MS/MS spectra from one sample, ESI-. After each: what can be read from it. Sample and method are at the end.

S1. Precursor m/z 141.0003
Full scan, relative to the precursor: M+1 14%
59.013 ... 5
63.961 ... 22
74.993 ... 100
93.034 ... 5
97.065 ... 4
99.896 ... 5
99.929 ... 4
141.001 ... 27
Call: Likely inorganic or metal-containing ion. This scan alone may not settle the call. Confidence 0.78. tR 220 s. Collision energy 35.

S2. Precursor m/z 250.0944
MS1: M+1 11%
107.035 ... 2
134.046 ... 100 (C5H4N5-)
160.062 ... 6 (C7H6N5- (loss of C3H6O3))
166.054 ... 4
220.015 ... 3
250.094 ... 18 (C10H12N5O3- (precursor))
Call: C10H12N5O3-; most likely C10H13N5O3 as [M-H]-. No structure assigned. Confidence 0.84. tR 222 s. Collision energy 35.

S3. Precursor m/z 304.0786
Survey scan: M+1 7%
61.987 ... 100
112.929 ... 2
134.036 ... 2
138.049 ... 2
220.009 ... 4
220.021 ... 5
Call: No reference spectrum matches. Candidate ion formulas, none certain: C10H14N3O8- (92% of fragment height). tR 202 s. Collision energy 35.

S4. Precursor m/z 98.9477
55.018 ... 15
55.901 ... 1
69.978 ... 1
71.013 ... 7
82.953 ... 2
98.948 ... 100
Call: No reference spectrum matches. No confident formula. The spectrum may be mixed. tR 180 s. Collision energy 35.

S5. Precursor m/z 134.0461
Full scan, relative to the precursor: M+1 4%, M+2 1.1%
92.024 ... 4 (C4H2N3- (loss of CH2N2))
107.035 ... 20 (C4H3N4- (loss of HCN))
134.046 ... 100 (C5H4N5- (precursor))
Call: [M-H]- of C5H5N5, probably Adenine, Nc1nc[nH]c2ncnc1-2. This scan alone may not settle the call. Confidence 0.87. tR 226 s. Collision energy 35.
Chance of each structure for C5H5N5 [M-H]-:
- Adenine, Nc1nc[nH]c2ncnc1-2 (0.87)
- none of these (0.13)

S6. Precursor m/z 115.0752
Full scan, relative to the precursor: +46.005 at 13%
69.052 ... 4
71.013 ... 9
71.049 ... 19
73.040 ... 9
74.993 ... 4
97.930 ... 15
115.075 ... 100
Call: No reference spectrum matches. No confident formula. Small ions: 73.040 C2H5N2O-, 71.013 C3H3O2-. tR 174 s. Collision energy 35.

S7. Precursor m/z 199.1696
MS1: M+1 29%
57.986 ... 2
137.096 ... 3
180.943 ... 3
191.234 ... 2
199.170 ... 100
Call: C12H23O2-; most likely C12H24O2 as [M-H]-. No structure assigned. tR 280 s. Collision energy 35.

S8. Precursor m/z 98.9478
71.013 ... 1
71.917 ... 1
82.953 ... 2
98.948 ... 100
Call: Likely inorganic or metal-containing ion. This scan alone may not settle the call. Confidence 0.78. The spectrum may be mixed. tR 235 s. Collision energy 35.

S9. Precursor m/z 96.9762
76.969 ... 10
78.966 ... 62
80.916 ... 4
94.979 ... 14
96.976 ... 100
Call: Likely inorganic or metal-containing ion. Confidence 0.80. The spectrum may be mixed. tR 279 s. Collision energy 35.

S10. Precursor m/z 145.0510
52.928 ... 10
52.930 ... 10
53.983 ... 9
76.051 ... 12
76.082 ... 9
78.021 ... 9
87.044 ... 23
99.080 ... 19
109.889 ... 9
118.040 ... 100 (C6H4N3- (loss of HCN))
145.051 ... 41 (C7H5N4- (precursor))
Call: C7H5N4-; most likely C7H6N4 as [M-H]-. No structure assigned. This scan alone may not settle the call. Confidence 0.91. The spectrum may be mixed. tR 269 s. Collision energy 35.

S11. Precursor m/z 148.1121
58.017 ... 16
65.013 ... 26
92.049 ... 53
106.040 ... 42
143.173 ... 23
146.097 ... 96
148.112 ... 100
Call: C10H14N-; most likely C10H15N as [M-H]-. No structure assigned. tR 271 s. Collision energy 35.

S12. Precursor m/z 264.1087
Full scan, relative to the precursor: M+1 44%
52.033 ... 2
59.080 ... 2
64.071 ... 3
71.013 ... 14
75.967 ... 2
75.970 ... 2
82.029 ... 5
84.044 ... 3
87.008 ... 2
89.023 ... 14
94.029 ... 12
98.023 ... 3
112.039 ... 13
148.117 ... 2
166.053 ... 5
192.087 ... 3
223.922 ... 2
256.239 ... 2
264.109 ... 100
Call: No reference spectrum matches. No confident formula. Precursor loses C6H12O6 to 84.044. Small ions: 112.039 C5H6NO2-, 89.023 C3H5O3-, 87.008 C3H3O3-, 71.013 C3H3O2-. tR 284 s. Collision energy 35.

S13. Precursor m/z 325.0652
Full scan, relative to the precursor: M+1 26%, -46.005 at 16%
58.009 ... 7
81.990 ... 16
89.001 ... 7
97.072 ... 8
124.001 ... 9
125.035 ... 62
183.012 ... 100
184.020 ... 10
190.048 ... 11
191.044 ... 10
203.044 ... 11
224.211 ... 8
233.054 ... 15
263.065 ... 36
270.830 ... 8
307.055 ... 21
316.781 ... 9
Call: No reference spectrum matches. Candidate ion formulas, none certain: C13H13N2O8- (75% of fragment height). tR 178 s. Collision energy 35.

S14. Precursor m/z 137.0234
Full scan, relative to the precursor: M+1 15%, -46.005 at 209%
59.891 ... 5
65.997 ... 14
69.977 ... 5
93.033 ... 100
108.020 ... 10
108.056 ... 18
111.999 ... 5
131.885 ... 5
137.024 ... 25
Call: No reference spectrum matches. Candidate ion formulas, none certain: C7H5O3- (44% of fragment height). Precursor loses CO2 to 93.033. tR 251 s. Collision energy 35.

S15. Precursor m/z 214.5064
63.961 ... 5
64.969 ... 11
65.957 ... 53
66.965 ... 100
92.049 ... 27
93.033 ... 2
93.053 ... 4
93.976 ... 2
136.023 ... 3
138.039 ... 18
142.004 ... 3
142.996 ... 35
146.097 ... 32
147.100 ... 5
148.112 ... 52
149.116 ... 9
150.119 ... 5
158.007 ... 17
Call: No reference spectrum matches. No confident formula. The spectrum may be mixed. tR 250 s. Collision energy 35.

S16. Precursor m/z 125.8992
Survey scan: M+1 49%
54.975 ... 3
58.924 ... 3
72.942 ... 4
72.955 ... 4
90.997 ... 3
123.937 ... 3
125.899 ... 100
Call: Likely inorganic or metal-containing ion. Confidence 0.65. tR 233 s. Collision energy 35.

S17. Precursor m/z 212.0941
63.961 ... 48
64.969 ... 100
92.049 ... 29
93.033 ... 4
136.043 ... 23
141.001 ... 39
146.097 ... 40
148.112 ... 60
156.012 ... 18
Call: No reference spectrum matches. No confident formula. Small ions: 148.112 C10H14N-, 146.097 C10H12N-. The spectrum may be mixed. tR 236 s. Collision energy 35.

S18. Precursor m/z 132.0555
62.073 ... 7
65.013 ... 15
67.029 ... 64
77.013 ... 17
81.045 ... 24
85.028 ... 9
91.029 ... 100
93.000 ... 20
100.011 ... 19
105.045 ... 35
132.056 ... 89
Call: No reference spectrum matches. Candidate ion formulas, none certain: C7H6N3- (72% of fragment height). Top candidate: [M-H]- of C7H7N3. Assuming C7H6N3-: main product ions: 105.045 C6H5N2-, 91.029 C5H3N2-, 77.013 C4HN2-, 67.029 C3H3N2-, 65.013 C3HN2-. Precursor loses HCN to 105.045. tR 175 s. Collision energy 35.

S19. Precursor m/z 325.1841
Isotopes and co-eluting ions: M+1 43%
52.992 ... 1
70.919 ... 1
72.894 ... 1
102.127 ... 1
183.012 ... 16 (C8H7O3S-)
184.019 ... 3
197.028 ... 1
210.176 ... 1
212.106 ... 2
220.779 ... 2
220.791 ... 3
239.119 ... 1
325.184 ... 100 (C18H29O3S- (precursor))
Call: [M-H]- of C18H30O3S; a weak lead is Dodecylbenzenesulfonic acid, CCCCCCCCCCCCc1ccc(S(=O)(=O)O)cc1 or something close to it. Confidence 0.57. tR 215 s. Collision energy 35.
Chance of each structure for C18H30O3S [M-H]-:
- Dodecylbenzenesulfonic acid, CCCCCCCCCCCCc1ccc(S(=O)(=O)O)cc1 (0.33)
- 4-dodecan-3-ylbenzenesulfonic acid, CCCCCCCCCC(CC)c1ccc(S(=O)(=O)O)cc1 (0.05)
- none of these (0.62)

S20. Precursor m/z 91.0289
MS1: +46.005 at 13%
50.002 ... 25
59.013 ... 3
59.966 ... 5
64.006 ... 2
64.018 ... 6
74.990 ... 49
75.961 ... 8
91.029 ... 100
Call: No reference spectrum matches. No confident formula. Precursor loses HCN to 64.018. tR 235 s. Collision energy 35.

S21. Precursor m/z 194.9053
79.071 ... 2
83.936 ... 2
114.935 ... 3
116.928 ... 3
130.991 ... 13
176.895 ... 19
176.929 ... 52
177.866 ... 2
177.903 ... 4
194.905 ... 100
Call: Likely inorganic or metal-containing ion. Confidence 0.80. tR 211 s. Collision energy 35.

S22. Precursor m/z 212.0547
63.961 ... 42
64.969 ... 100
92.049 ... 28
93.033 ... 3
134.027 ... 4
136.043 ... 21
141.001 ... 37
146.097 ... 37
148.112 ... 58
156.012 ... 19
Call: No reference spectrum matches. No confident formula. The spectrum may be mixed. tR 243 s. Collision energy 35.

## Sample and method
Acquired on: Q Exactive
Run type: standard
Method: HILIC negative mode DDA
Material: standard mix of compounds in water
Sample: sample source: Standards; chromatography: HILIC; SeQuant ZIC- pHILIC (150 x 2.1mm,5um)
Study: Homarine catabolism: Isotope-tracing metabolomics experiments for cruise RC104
